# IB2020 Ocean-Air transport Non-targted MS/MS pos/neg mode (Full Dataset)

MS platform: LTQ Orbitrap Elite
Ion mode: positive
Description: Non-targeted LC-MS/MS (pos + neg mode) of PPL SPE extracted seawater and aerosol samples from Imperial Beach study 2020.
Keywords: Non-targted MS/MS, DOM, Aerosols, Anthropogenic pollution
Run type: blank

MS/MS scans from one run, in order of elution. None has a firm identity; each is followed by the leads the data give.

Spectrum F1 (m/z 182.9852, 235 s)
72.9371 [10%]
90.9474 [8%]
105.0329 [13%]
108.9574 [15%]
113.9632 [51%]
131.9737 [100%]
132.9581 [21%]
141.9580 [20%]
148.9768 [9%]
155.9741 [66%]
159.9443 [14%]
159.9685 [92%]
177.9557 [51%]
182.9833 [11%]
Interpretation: Reads as inorganic or metal-containing ion. Confidence 0.80.

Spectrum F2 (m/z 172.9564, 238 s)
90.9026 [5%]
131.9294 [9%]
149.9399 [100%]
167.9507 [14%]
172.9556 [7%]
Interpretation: Reads as inorganic or metal-containing ion. Confidence 0.80.

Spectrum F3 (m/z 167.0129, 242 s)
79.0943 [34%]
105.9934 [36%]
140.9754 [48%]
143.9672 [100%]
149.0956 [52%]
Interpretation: Reads as inorganic or metal-containing ion. This scan alone may not settle the call. Confidence 0.60.

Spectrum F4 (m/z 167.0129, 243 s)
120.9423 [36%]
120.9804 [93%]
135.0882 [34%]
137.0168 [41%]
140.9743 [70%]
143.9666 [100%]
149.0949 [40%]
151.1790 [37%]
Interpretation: Reads as inorganic or metal-containing ion. This scan alone may not settle the call. Confidence 0.55.

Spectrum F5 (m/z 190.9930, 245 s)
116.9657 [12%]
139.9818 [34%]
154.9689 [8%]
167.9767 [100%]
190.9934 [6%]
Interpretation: Reads as inorganic or metal-containing ion. Confidence 0.80.

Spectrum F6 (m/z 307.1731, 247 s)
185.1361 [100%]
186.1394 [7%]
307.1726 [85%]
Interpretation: Best ion formula, uncertain: C14H27O7+. This ion alone may not settle the call. Some main peaks are unassigned, so the spectrum may be mixed.

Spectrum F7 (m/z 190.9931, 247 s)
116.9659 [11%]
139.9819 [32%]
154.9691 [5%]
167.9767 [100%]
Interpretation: Reads as inorganic or metal-containing ion. Confidence 0.80.

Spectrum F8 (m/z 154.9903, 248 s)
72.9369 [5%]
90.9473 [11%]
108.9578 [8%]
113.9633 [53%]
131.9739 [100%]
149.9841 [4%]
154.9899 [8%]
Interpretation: Reads as inorganic or metal-containing ion. Confidence 0.80.

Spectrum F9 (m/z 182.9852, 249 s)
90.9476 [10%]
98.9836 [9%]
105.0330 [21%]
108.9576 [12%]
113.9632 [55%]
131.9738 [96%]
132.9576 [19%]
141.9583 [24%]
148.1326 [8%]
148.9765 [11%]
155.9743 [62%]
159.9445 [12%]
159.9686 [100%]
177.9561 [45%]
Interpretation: Reads as inorganic or metal-containing ion. Confidence 0.80.

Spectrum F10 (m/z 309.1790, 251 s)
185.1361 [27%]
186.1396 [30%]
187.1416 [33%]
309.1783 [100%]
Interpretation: Best ion formula, uncertain: C16H25N2O4+. This scan alone may not settle the call.

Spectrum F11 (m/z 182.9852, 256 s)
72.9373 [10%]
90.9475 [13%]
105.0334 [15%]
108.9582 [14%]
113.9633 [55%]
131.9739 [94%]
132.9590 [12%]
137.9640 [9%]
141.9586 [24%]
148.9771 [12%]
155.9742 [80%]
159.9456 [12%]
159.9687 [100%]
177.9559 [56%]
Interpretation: Reads as inorganic or metal-containing ion. Confidence 0.80.

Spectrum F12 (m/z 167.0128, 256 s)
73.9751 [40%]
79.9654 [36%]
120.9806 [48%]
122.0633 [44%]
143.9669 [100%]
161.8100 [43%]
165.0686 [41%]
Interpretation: Reads as inorganic or metal-containing ion. This scan alone may not settle the call. Confidence 0.61.

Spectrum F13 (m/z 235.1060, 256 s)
111.0532 [18%]
151.0387 [53%] C8H7O3+
235.1056 [100%] C12H15N2O3+ (precursor)
Interpretation: C12H15N2O3+; most likely C12H14N2O3 as [M+H]+. No structure assigned. This scan alone may not settle the call. Confidence 0.83.

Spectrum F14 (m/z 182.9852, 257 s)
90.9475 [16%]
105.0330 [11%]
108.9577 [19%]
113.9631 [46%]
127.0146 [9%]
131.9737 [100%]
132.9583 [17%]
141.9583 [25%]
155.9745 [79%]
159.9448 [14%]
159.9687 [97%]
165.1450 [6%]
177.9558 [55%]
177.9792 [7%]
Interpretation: Reads as inorganic or metal-containing ion. Confidence 0.80.

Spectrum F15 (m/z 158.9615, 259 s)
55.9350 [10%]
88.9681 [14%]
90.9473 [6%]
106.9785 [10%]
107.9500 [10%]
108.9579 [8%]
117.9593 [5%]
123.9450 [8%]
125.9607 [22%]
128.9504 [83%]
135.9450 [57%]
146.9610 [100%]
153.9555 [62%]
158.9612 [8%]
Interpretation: Reads as inorganic or metal-containing ion. Confidence 0.80.
